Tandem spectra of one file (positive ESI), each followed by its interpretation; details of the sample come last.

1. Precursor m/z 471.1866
109.0285 24 C6H5O2+
127.0388 14 C6H7O3+
139.0754 19 C8H11O2+
195.1380 36 C12H19O2+
223.1329 24 C13H19O3+
241.1431 72 C13H21O4+
309.1326 93 C16H21O6+ (loss of C6H10O5)
309.1674 48
327.1440 100 C16H23O7+ (loss of C6H8O4)
453.1746 16 C22H29O10+ (loss of H2O)
Interpretation: Tentative composition C22H31O11+. Estimated probability 0.77. Elutes at 4.7 min.

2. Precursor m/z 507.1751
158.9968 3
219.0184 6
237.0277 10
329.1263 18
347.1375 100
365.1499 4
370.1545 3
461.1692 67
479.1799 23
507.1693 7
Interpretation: Precursor loses CO to 479.1799, CH2O2 to 461.1692. Formula candidates: C19H31N4O10S+ (score 0.31, explains 97%). Elutes at 5.2 min.

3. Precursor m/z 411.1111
137.0596 100 C8H9O2+
151.0753 72 C9H11O2+
161.0596 26 C10H9O2+
189.0909 91 C12H13O2+
253.0856 33 C16H13O3+ (loss of C3H10O5S)
253.1221 33 C17H17O2+ (loss of C2H6O6S)
281.1173 31 C18H17O3+ (loss of CH6O5S)
285.1119 54 C17H17O4+ (loss of C2H6O4S)
313.1431 49 C19H21O4+ (loss of H2O4S)
411.1111 22 precursor
Interpretation: Ion C19H23O8S+, likely [M+H]+ of C19H22O8S; structure open. Estimated probability 0.81. Elutes at 5.1 min.

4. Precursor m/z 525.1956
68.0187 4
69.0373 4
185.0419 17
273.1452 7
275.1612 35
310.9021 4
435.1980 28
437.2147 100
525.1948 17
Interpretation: Formula candidates: C23H34NaO12+ (score 0.11, explains 82%). Elutes at 5.9 min.

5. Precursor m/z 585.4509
81.0704 18 C6H9+
95.0859 21 C7H11+
109.1015 18 C8H13+
121.1013 15 C9H13+
133.1011 13 C10H13+
135.1168 19 C10H15+
147.1166 13 C11H15+
493.4037 11 C34H53O2+ (loss of C3H8O3)
567.4402 15 C37H59O4+ (loss of H2O)
585.4510 100 precursor
Interpretation: Tentative composition C37H61O5+. Elutes at 7.8 min.

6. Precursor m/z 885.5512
547.2336 100 C33H31N4O4+
579.2604 13 C34H35N4O5+
606.2464 25 C35H34N4O6+•
607.2545 89 C35H35N4O6+
857.5565 5 C54H73N4O5+ (loss of CO)
885.5511 12 precursor
Interpretation: Tentatively Pheophytin-b, C=Cc1c(C)c2cc3nc(c4c5[nH]c(cc6nc(cc1[nH]2)C(C=O)=C6CC)c(C)c5C(=O)C4C(=O)OC)C(CCC(=O)OCC=C(C)CCCC(C)CCCC(C)CCCC(C)C)C3C or a related isomer (C55H72N4O6, [M+H]+). Likely class: Tetrapyrroles and derivatives. Estimated probability 0.67. Elutes at 7.6 min.
Chance of each structure for C55H72N4O6 [M+H]+: Pheophytin-b, C=Cc1c(C)c2cc3nc(c4c5[nH]c(cc6nc(cc1[nH]2)C(C=O)=C6CC)c(C)c5C(=O)C4C(=O)OC)C(CCC(=O)OCC=C(C)CCCC(C)CCCC(C)CCCC(C)C)C3C, p=0.67; none of these, p=0.33

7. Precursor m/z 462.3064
71.0500 19 C4H7O+
121.1013 12 C9H13+
125.0962 20 C8H13O+
127.1116 12 C8H15O+
133.1015 50 C10H13+
143.1066 58 C8H15O2+
167.1429 47 C11H19O+
201.1638 25 C15H21+
219.1742 100 C15H23O+
237.1855 21 C15H25O2+
Interpretation: Ion C23H44NO8+, likely [M+NH4]+ of C23H40O8; structure open. Estimated probability 0.80. Elutes at 5.0 min.

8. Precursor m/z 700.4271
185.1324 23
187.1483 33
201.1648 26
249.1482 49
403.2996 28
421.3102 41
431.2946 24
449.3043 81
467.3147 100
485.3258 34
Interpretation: The ion is C36H62NO12+. Elutes at 4.9 min.

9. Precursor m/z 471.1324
161.0598 11 C10H9O2+
167.0702 100 C9H11O3+
181.0859 21 C10H13O3+
189.0910 39 C12H13O2+
191.0709 12 C11H11O3+
287.0573 12 C12H15O6S+ (loss of C9H12O4)
311.1282 8 C19H19O4+ (loss of C2H8O6S)
343.1536 11 C20H23O5+ (loss of CH4O5S)
361.1646 8 C20H25O6+ (loss of CH2O4S)
441.1205 23 C20H25O9S+ (loss of CH2O)
Interpretation: Ion C21H27O10S+, likely [M+H]+ of C21H26O10S; structure open. Estimated probability 0.88. Elutes at 5.0 min.
Chance of each structure for C21H26O10S [M+H]+: COc1cc(C2Oc3c(OC)cc(CCCOS(=O)(=O)O)cc3C2CO)cc(OC)c1O (in silico), p=0.18; none of these, p=0.82

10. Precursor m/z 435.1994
82.8815 2
96.9639 2
109.0289 13 C6H5O2+
229.2084 3
264.7153 2
273.1465 10 C15H22NaO3+ (loss of C6H10O5)
337.3873 5
435.1991 100 precursor
Interpretation: Tentative composition C21H32NaO8+. Estimated probability 0.65. Elutes at 5.5 min.

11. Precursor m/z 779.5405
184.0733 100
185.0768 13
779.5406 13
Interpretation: Probably PC 36:6, C44H76NO8P, as [M+H]+. The selected precursor is its M+1 isotope peak. Estimated probability 0.87. Elutes at 7.9 min.

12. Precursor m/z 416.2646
95.0857 6 C7H11+
125.0966 7 C8H13O+
135.0804 5 C9H11O+
147.1166 6 C11H15+
151.1121 23 C10H15O+
163.1481 11 C12H19+
173.1330 7 C13H17+
191.1428 62 C13H19O+
209.1533 100 C13H21O2+
337.3219 7
Interpretation: Ion C21H38NO7+, likely [M+NH4]+ of C21H34O7; structure open. Estimated probability 0.86. Elutes at 4.7 min.

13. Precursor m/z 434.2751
163.1477 4
191.1429 21 C13H19O+
209.1534 22 C13H21O2+
227.1639 100 C13H23O3+
434.2746 24 precursor
Interpretation: Ion C21H40NO8+, likely [M+NH4]+ of C21H36O8; structure open. Estimated probability 0.79. Elutes at 4.6 min.

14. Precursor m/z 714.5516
233.2262 4 C17H29+
245.2258 4 C18H29+
250.2527 7 C17H32N+
262.2527 100 C18H32N+
272.2582 6 C16H34NO2+
280.2632 9 C18H34NO+
516.4769 20 C34H62NO2+ (loss of C6H14O7)
518.4904 4
534.4875 11 C34H64NO3+ (loss of C6H12O6)
573.4860 5 C37H65O4+ (loss of C3H11NO5)
Interpretation: Tentatively the lipid HexCer 34:2;O3 (C40H75NO9, [M+H]+). Estimated probability 0.63. Elutes at 7.8 min.

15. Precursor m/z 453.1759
109.0286 44 C6H5O2+
127.0390 58 C6H7O3+
139.0751 12 C8H11O2+
177.1273 11 C12H17O+
195.1379 30 C12H19O2+
241.1433 59 C13H21O4+
291.1566 34
309.1326 100 C16H21O6+ (loss of C6H8O4)
327.1440 25 C16H23O7+ (loss of C6H6O3)
435.1642 14 C22H27O9+ (loss of H2O)
Interpretation: Tentative composition C22H29O10+. Estimated probability 0.76. Elutes at 4.7 min.

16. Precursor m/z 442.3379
57.0343 7 C3H5O+
59.0499 100 C3H7O+
99.0807 4
115.0755 5 C6H11O2+
117.0912 60 C6H13O2+
175.1328 21 C9H19O3+
233.1741 7 C12H25O4+
425.3120 4
Interpretation: [M+NH4]+ of C21H44O8, probably PPG (7), CC(O)COC(C)COC(C)COC(C)COC(C)COC(C)COC(C)CO. Estimated probability 0.86. Elutes at 6.2 min.
Chance of each structure for C21H44O8 [M+NH4]+: PPG (7), CC(O)COC(C)COC(C)COC(C)COC(C)COC(C)COC(C)CO, p=0.86; CC(O)COCC(C)OCC(C)OCC(C)OCC(C)OCC(C)OCC(C)O, p=0.03; none of these, p=0.11

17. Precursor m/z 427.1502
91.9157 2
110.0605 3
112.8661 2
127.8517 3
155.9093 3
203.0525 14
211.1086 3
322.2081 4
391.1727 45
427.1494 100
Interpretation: Precursor loses HCl to 391.1727. Small ions: 110.0605 C6H8NO+. Elutes at 5.6 min.

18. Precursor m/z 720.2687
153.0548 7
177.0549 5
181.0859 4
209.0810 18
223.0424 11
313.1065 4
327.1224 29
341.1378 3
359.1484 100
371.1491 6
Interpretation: Small ions: 153.0548 C8H9O3+. Formula candidates: C31H46NO18+ (score 0.39, explains 97%). Elutes at 4.7 min.

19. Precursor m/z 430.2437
115.0391 5 C5H7O3+ (*C(=O)CCC(=O)OC)
123.1169 19 C9H15+
159.0653 8 C7H11O4+ (*CCOC(=O)CCC(=O)OC)
176.0917 5 C7H14NO4+
216.1228 100 C10H18NO4+
242.1390 5 C12H20NO4+ (loss of C9H16O4)
430.2440 32 precursor
Interpretation: [M+H]+ of C21H35NO8, probably COC(=O)CCC(=O)OCCN1C(C)(C)CC(OC(=O)CCC(=O)OC)CC1(C)C. Estimated probability 0.77. Elutes at 4.6 min.
Chance of each structure for C21H35NO8 [M+H]+: COC(=O)CCC(=O)OCCN1C(C)(C)CC(OC(=O)CCC(=O)OC)CC1(C)C, p=0.77; none of these, p=0.23

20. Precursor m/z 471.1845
195.0631 16 C8H12NaO4+
213.0723 13
225.2670 2
281.0995 36 C12H18NaO6+ (loss of C8H14O5)
299.1100 26 C12H20NaO7+ (loss of C8H12O4)
335.2278 2
367.1354 24 C16H24NaO8+ (loss of C4H8O3)
385.1468 16 C16H26NaO9+ (loss of C4H6O2)
388.7046 2
471.1830 100 precursor
Interpretation: [M+Na]+ of C20H32O11, probably CC(O)CC(=O)OC(C)CC(=O)OC(C)CC(=O)OC(C)CC(=O)OC(C)CC(=O)O. Estimated probability 0.78. Elutes at 6.3 min.
Chance of each structure for C20H32O11 [M+Na]+: CC(O)CC(=O)OC(C)CC(=O)OC(C)CC(=O)OC(C)CC(=O)OC(C)CC(=O)O, p=0.78; none of these, p=0.22

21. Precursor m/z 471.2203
127.0385 4
139.0747 4
195.1381 6 C12H19O2+
241.1435 13 C13H21O4+
309.1318 23 C14H22NaO6+ (loss of C7H14O4)
309.1660 100 C15H26NaO5+ (loss of C6H10O5)
327.1433 27
471.2167 47 precursor
Interpretation: Tentative composition C21H36NaO10+. Estimated probability 0.54. Elutes at 4.7 min.

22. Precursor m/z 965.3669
204.0652 8 C11H10NO3+
255.1119 6
283.1088 8
285.1230 100 C16H17N2O3+
303.1354 14
357.1433 7
411.1549 9
427.1499 5
429.1655 16
447.1761 9
Interpretation: Tentative composition C50H58N2NaO16+. Another ion of the same compound would help confirm this. Estimated probability 0.59. Elutes at 4.8 min.

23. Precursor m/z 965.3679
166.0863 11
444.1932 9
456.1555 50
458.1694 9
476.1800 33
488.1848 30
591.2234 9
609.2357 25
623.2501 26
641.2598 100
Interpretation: Precursor loses C12H20O10 to 641.2598. Elutes at 6.1 min.

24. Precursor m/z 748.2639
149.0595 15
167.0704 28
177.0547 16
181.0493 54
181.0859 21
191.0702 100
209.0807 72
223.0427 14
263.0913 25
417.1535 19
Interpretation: Formula candidates: C32H46NO19+ (score 0.36, explains 97%). Elutes at 4.9 min.

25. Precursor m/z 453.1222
167.0701 64 C9H11O3+
175.0754 20 C11H11O2+
191.0701 100 C11H11O3+
291.1564 56
299.0582 36 C13H15O6S+ (loss of C8H10O3)
341.1383 41 C20H21O5+ (loss of CH4O4S)
355.1546 38 C21H23O5+ (loss of H2O4S)
373.1648 82 C21H25O6+ (loss of SO3)
421.0952 51 C20H21O8S+ (loss of CH4O)
453.1208 92 precursor
Interpretation: Tentative composition C21H25O9S+. Another ion of the same compound would help confirm this. Estimated probability 0.89. Elutes at 5.1 min.

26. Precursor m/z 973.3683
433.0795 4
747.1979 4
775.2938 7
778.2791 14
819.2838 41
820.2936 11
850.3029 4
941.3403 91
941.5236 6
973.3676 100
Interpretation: Tentative composition C44H62NO23+. The selected precursor is its M+1 isotope peak. Elutes at 5.3 min.

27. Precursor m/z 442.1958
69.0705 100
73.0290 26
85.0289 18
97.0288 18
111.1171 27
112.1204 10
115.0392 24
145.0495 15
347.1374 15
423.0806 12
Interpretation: Small ions: 115.0392 C5H7O3+, 111.1171 C8H15+, 97.0288 C5H5O2+, 85.0289 C4H5O2+, 73.0290 C3H5O2+, 69.0705 C5H9+. Elutes at 5.1 min.

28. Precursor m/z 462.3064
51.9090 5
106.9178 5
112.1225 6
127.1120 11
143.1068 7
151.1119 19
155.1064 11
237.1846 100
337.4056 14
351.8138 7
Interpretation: Small ions: 151.1119 C10H15O+, 143.1068 C8H15O2+, 127.1120 C8H15O+. Formula candidates: C23H44NO8+ (score 0.50, explains 57%). Elutes at 5.7 min.

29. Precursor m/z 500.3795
57.0343 8 C3H5O+
59.0499 100 C3H7O+
115.0756 6 C6H11O2+
117.0911 62 C6H13O2+
175.1328 23 C9H19O3+
233.1745 6 C12H25O4+
Interpretation: [M+NH4]+ of C24H50O9, probably PPG (8), CC(O)COC(C)COC(C)COC(C)COC(C)COC(C)COC(C)COC(C)CO. Estimated probability 0.72. Elutes at 6.7 min.
Chance of each structure for C24H50O9 [M+NH4]+: PPG (8), CC(O)COC(C)COC(C)COC(C)COC(C)COC(C)COC(C)COC(C)CO, p=0.72; CC(O)COC(C)COC(C)COC(C)COCC(C)OCC(C)OCC(C)OCC(C)O, p=0.06; none of these, p=0.22

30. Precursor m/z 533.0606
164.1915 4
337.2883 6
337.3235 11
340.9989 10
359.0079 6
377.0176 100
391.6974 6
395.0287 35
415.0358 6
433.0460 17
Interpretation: Formula candidates: C22H23Cl2O11+ (score 0.11, explains 73%). Elutes at 4.9 min.

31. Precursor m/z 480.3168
125.0962 8 C8H13O+
127.1119 12 C8H15O+
133.1012 42 C10H13+
143.1068 15 C8H15O2+
145.1015 6 C11H13+
159.1165 7 C12H15+
201.1634 21 C15H21+
219.1741 39 C15H23O+
237.1845 100 C15H25O2+
255.1958 12 C15H27O3+
Interpretation: Ion C23H46NO9+, likely [M+NH4]+ of C23H42O9; structure open. Estimated probability 0.86. Elutes at 4.6 min.

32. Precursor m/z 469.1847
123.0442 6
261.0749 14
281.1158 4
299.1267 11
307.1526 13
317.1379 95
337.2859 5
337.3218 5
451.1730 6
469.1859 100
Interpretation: Small ions: 123.0442 C7H7O2+. Formula candidates: C24H30NaO8+ (score 0.39, explains 74%). Elutes at 4.7 min.

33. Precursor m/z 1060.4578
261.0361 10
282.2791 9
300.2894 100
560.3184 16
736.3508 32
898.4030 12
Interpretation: Precursor loses C6H10O5 to 898.4030, C12H20O10 to 736.3508. Elutes at 6.7 min.

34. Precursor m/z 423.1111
69.0705 86 C5H9+
73.0291 46 C3H5O2+
85.0289 79 C4H5O2+
97.0288 55 C5H5O2+
111.1170 46 C8H15+
115.0392 71 C5H7O3+
145.0495 48 C6H9O4+
161.0596 100 C10H9O2+
343.1537 93 C20H23O5+ (loss of SO3)
423.1104 50 precursor
Interpretation: Ion C20H23O8S+, likely [M+H]+ of C20H22O8S; structure open. This scan alone may not settle the call. Estimated probability 0.80. Elutes at 5.1 min.

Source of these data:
Organism or sample type: Monolena
Acquired on: Orbitrap Fusion
Setting: botanical garden, adult live plants
Material: leaf
Title: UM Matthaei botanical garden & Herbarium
